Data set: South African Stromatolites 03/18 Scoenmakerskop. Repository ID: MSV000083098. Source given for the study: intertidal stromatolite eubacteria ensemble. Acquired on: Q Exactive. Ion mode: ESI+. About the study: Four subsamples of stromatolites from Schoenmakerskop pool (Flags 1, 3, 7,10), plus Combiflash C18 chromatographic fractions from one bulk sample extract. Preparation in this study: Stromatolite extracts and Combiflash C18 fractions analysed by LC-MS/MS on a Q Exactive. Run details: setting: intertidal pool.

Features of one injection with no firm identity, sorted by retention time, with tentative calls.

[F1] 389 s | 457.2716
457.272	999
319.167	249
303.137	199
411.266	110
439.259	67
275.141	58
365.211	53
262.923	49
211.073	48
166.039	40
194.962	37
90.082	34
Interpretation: Precursor loses CH2O2 to 411.266. Formula candidates: C29H38NaO3+ (score 0.15, explains 72%).

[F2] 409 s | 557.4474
557.447	999	C38H57N2O+ precursor
353.259	238	C23H33N2O+
335.248	117	C23H31N2+
200.131	54	C13H16N2+•
81.070	42	C6H9+
199.124	35	C13H15N2+
539.436	32	C38H55N2+ (loss of H2O)
149.133	28	C11H17+
109.101	25	C8H13+
93.070	22	C7H9+
107.086	20	C8H11+
123.117	18	C9H15+
145.838	17
190.803	17
335.081	16
Interpretation: Best ion formula, uncertain: C38H57N2O+. Likely class: Prenol lipids.

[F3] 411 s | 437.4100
437.410	999	C27H53N2O2+ precursor
84.081	567	C5H10N+
123.117	520	C9H15+
364.321	173	C23H42NO2+ (loss of C4H11N)
81.070	111	C6H9+
109.065	59	C7H9O+
105.070	44	C8H9+
121.102	40	C9H13+
95.085	37	C7H11+
107.086	35	C8H11+
205.158	32
173.132	29	C13H17+
75.920	25
78.876	25
Interpretation: Ion C27H53N2O2+, likely [M+H]+ of C27H52N2O2; structure open.
Possible structures for C27H52N2O2 [M+H]+ (probability): CCCCCCCCCCCCCCCCC(=O)C(=O)NC1CC(C)(C)NC(C)(C)C1 (in silico): 13%; CCCCCCC(O)CC=CCCCCCCCC(=O)NC1CC(C)(C)NC(C)(C)C1 (in silico): 7%; something else: 80%

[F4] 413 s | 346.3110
88.112	999	C5H14N+
93.070	211	C7H9+
121.101	180	C9H13+
107.085	170	C8H11+
95.086	169	C7H11+
346.310	157	C23H40NO+ precursor
133.101	155	C10H13+
175.148	148	C13H19+
81.070	139	C6H9+
135.117	138	C10H15+
79.054	111	C6H7+
119.086	102	C9H11+
91.055	102	C7H7+
149.133	98	C11H17+
105.070	94	C8H9+
161.133	89	C12H17+
170.154	86	C10H20NO+
109.101	84	C8H13+
Interpretation: Tentatively N-pentyloctadeca-6,9,12,15-tetraenamide, CCC=CCC=CCC=CCC=CCCCCC(=O)NCCCCC or a related isomer (C23H39NO, [M+H]+).
Possible structures for C23H39NO [M+H]+ (probability): N-pentyloctadeca-6,9,12,15-tetraenamide, CCC=CCC=CCC=CCC=CCCCCC(=O)NCCCCC: 64%; something else: 36%

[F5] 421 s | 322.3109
88.112	999	C5H14N+
322.311	599	C21H40NO+ precursor
95.085	134	C7H11+
81.070	114	C6H9+
170.154	110	C10H20NO+
184.170	101	C11H22NO+
83.086	97	C6H11+
109.101	82	C8H13+
156.139	77	C9H18NO+
97.101	73	C7H13+
198.186	62	C12H24NO+
212.201	56	C13H26NO+
217.196	47
86.097	44	C5H12N+
Interpretation: Ion C21H40NO+, likely [M+H]+ of C21H39NO; structure open. Likely class: Fatty Acyls.
Possible structures for C21H39NO [M+H]+ (probability): CCCCCC=CCC=CCCCCCC(=O)NCCCCC (in silico): 11%; something else: 89%

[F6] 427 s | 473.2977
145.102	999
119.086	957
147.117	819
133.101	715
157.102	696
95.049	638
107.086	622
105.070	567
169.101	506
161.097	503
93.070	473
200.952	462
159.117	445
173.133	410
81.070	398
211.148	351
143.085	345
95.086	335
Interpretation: Low-mass fragments fit 173.133 C13H17+, 169.101 C13H13+, 159.117 C12H15+, 157.102 C12H13+, 147.117 C11H15+, 145.102 C11H13+, 143.085 C11H11+, 133.101 C10H13+, 119.086 C9H11+, 107.086 C8H11+, 105.070 C8H9+, 95.086 C7H11+, 95.049 C6H7O+, 93.070 C7H9+, 81.070 C6H9+. Formula candidates: C22H41N4O7+ (score 0.08, explains 95%).

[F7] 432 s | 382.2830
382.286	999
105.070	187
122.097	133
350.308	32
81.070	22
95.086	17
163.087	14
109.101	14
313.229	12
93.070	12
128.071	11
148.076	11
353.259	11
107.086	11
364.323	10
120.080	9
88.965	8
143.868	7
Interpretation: Low-mass fragments fit 128.071 C6H10NO2+, 122.097 C8H12N+, 109.101 C8H13+, 107.086 C8H11+, 105.070 C8H9+, 95.086 C7H11+, 93.070 C7H9+, 81.070 C6H9+.

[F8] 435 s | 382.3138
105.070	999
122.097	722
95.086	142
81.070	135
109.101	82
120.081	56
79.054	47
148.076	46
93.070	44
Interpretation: Low-mass fragments fit 122.097 C8H12N+, 120.081 C8H10N+, 109.101 C8H13+, 105.070 C8H9+, 95.086 C7H11+, 81.070 C6H9+. Formula candidates: C23H44NOS+ (score 0.17, explains 91%).

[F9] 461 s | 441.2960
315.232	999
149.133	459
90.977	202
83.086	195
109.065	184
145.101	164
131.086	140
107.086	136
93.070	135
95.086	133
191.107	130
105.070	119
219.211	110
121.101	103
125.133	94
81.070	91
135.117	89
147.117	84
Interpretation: Low-mass fragments fit 149.133 C11H17+, 147.117 C11H15+, 145.101 C11H13+, 135.117 C10H15+, 131.086 C10H11+, 125.133 C9H17+, 121.101 C9H13+, 109.065 C7H9O+, 107.086 C8H11+, 105.070 C8H9+, 95.086 C7H11+, 93.070 C7H9+, 83.086 C6H11+, 81.070 C6H9+.

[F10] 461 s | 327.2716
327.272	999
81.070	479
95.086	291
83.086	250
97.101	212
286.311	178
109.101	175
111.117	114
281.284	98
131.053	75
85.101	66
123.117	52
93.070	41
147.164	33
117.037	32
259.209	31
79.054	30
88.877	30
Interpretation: Formula candidates: C20H39OS+ (score 0.69, explains 87%). If C20H39OS+: assigned ions: 281.284 C19H37O+, 259.209 C15H31OS+, 131.053 C6H11OS+, 123.117 C9H15+, 117.037 C5H9OS+, 111.117 C8H15+, 109.101 C8H13+, 97.101 C7H13+, 95.086 C7H11+, 93.070 C7H9+, 85.101 C6H13+, 83.086 C6H11+, 81.070 C6H9+, 79.054 C6H7+.

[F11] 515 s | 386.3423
105.070	999	C8H9+
386.342	675	C26H44NO+ precursor
122.096	661	C8H12N+
Interpretation: Tentatively the lipid FA 18:1 amide of phenethylamine (C26H43NO, [M+H]+).

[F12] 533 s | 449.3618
153.055	999	C8H9O3+
125.060	201	C7H9O2+
83.086	185	C6H11+
97.101	167	C7H13+
417.335	148	C27H45O3+ (loss of CH4O)
139.075	137	C8H11O2+
109.101	117	C8H13+
111.117	117	C8H15+
449.359	116	C28H49O4+ precursor
375.327	99	C25H43O2+ (loss of C3H6O2)
179.106	96	C11H15O2+
81.070	91	C6H9+
95.086	88	C7H11+
209.117	84	C12H17O3+
235.133	73	C14H19O3+
167.071	68	C9H11O3+
141.055	67	C7H9O3+
305.212	65	C19H29O3+
Interpretation: Best ion formula, uncertain: C28H49O4+.

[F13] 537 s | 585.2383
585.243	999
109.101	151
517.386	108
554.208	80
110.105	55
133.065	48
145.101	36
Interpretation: Low-mass fragments fit 145.101 C11H13+, 109.101 C8H13+.

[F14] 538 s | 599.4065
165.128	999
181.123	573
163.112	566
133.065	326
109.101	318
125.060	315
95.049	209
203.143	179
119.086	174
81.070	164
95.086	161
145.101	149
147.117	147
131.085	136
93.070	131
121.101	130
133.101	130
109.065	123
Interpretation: Low-mass fragments fit 165.128 C11H17O+, 163.112 C11H15O+, 147.117 C11H15+, 145.101 C11H13+, 133.101 C10H13+, 131.085 C10H11+, 125.060 C7H9O2+, 121.101 C9H13+, 119.086 C9H11+, 109.101 C8H13+, 109.065 C7H9O+, 95.086 C7H11+, 95.049 C6H7O+, 93.070 C7H9+, 81.070 C6H9+.

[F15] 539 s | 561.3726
119.086	999	C9H11+
161.096	902	C11H13O+
159.117	849	C12H15+
145.101	843	C11H13+
187.112	781	C13H15O+
157.101	777	C12H13+
105.070	733	C8H9+
143.086	730	C11H11+
131.086	628	C10H11+
133.101	602	C10H13+
171.117	588	C13H15+
213.128	580	C15H17O+
159.081	577	C11H11O+
197.132	550	C15H17+
107.086	526	C8H11+
137.096	524	C9H13O+
183.117	491	C14H15+
93.070	480	C7H9+
Interpretation: Best ion formula, uncertain: C40H49O2+. Likely class: Prenol lipids.

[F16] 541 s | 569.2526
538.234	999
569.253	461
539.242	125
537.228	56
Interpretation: Precursor loses CH2O to 539.242. Formula candidates: C35H37O7+ (score 0.16, explains 100%).

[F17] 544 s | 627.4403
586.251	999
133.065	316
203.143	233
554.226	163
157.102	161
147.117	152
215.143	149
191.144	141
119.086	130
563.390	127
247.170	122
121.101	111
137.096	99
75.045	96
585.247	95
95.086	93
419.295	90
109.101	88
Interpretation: Low-mass fragments fit 147.117 C11H15+, 137.096 C9H13O+, 121.101 C9H13+, 119.086 C9H11+, 109.101 C8H13+, 95.086 C7H11+, 75.045 C3H7O2+.

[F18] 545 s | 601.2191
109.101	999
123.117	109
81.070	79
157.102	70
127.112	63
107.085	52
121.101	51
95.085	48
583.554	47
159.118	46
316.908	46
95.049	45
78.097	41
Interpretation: Low-mass fragments fit 157.102 C12H13+, 127.112 C8H15O+, 123.117 C9H15+, 121.101 C9H13+, 109.101 C8H13+, 107.085 C8H11+, 81.070 C6H9+.

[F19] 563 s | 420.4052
89.060	999
151.097	723	C6H15O4+
133.086	204
85.101	130	C6H13+
403.379	117	C24H51O4+ (loss of NH3)
90.977	106
87.977	75
80.948	66
216.923	65
107.070	59	C4H11O3+
220.952	59
158.964	50
226.952	50
Interpretation: Tentatively 2-[2-(2-octadecoxyethoxy)ethoxy]ethanol, CCCCCCCCCCCCCCCCCCOCCOCCOCCO or a related isomer (C24H50O4, [M+NH4]+). Likely class: Organooxygen compounds.
Possible structures for C24H50O4 [M+NH4]+ (probability): 2-[2-(2-octadecoxyethoxy)ethoxy]ethanol, CCCCCCCCCCCCCCCCCCOCCOCCOCCO: 64%; CC(C)CCCCCCCCCCCCCCCOCCOCCOCCO (in silico): 3%; something else: 33%

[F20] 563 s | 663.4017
663.402	999	C42H56NaO5+ precursor
603.382	292	C40H52NaO3+ (loss of C2H4O2)
177.089	111	C9H14NaO2+
571.336	108
511.317	84	C33H44NaO3+
113.096	72	C7H13O+
311.162	46	C18H24NaO3+
245.113	25
258.283	23
617.966	23
261.147	22	C14H22NaO3+
Interpretation: Ion C42H56NaO5+, likely [M+Na]+ of C42H56O5; structure open. Likely class: Prenol lipids.
Possible structures for C42H56O5 [M+Na]+ (probability): Crassostreaxanthin A acetate, CC(=O)CC1CC(C)C(C)(CC(=O)C(C)=CC=CC(C)=CC=CC=C(C)C=CC=C(C)C#CC2=C(C)CC(OC(C)=O)CC2(C)C)O1: 33%; something else: 67%

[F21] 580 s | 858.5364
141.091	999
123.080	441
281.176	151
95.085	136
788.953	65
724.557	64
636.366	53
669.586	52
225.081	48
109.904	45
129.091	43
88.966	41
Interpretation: Low-mass fragments fit 141.091 C8H13O2+, 123.080 C8H11O+, 95.085 C7H11+.

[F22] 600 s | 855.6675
855.669	999	C51H92NaO8+ precursor
291.193	227	C16H28NaO3+
585.450	191
599.428	112	C35H60NaO6+
587.465	86
81.070	33	C6H9+
155.107	19	C9H15O2+
109.102	17	C8H13+
293.207	16
141.128	15	C9H17O+
97.101	14	C7H13+
125.096	13	C8H13O+
331.225	12	C19H32NaO3+
85.101	12	C6H13+
83.086	11	C6H11+
121.101	10	C9H13+
123.117	9	C9H15+
Interpretation: Best ion formula, uncertain: C51H92NaO8+.

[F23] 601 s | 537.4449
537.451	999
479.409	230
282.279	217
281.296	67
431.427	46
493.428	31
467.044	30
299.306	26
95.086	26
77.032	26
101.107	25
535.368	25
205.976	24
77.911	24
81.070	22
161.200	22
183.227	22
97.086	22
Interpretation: Low-mass fragments fit 101.107 C5H13N2+, 95.086 C7H11+, 81.070 C6H9+.

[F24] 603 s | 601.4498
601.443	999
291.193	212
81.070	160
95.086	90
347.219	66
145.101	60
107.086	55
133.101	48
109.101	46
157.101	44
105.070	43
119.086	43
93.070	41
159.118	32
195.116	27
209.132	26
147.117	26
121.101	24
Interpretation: Low-mass fragments fit 159.118 C12H15+, 157.101 C12H13+, 147.117 C11H15+, 145.101 C11H13+, 133.101 C10H13+, 121.101 C9H13+, 119.086 C9H11+, 109.101 C8H13+, 107.086 C8H11+, 105.070 C8H9+, 95.086 C7H11+, 93.070 C7H9+, 81.070 C6H9+.

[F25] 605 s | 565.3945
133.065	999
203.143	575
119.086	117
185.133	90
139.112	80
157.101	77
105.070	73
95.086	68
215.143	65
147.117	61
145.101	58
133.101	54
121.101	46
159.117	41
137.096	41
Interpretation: Formula candidates: C29H57O10+ (score 0.57, explains 100%). The first would be C29H56O10 as [M+H]+. If C29H57O10+: fragment formulas: 215.143 C15H19O+, 203.143 C14H19O+, 185.133 C14H17+, 159.117 C12H15+, 157.101 C12H13+, 147.117 C11H15+, 145.101 C11H13+, 139.112 C9H15O+, 137.096 C9H13O+, 133.101 C10H13+, 133.065 C9H9O+, 121.101 C9H13+, 119.086 C9H11+, 105.070 C8H9+, 95.086 C7H11+.
